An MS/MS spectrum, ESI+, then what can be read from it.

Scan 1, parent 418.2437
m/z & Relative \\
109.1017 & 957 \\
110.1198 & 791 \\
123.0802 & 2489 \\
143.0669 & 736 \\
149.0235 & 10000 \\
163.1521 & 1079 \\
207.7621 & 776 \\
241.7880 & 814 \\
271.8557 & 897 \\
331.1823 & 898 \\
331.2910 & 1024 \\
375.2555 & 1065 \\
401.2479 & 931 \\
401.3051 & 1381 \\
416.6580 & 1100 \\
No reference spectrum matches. Formula: undetermined. Fragments with one fitting formula: 123.0802 C8H11O+, 109.1017 C8H13+. Retention time: 867 s.

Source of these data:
Species: Homo sapiens
Acquired on: LTQ Orbitrap Velos
Study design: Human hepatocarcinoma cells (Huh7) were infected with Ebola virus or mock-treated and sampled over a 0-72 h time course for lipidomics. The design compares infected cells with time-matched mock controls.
Treatment: mock infection (no virus)
Material: hepatocarcinoma cell line cells
Extract: chloroform/methanol lipid phase (MPLEx)
Method: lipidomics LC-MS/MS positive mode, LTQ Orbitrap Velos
Time: 0 h
Study: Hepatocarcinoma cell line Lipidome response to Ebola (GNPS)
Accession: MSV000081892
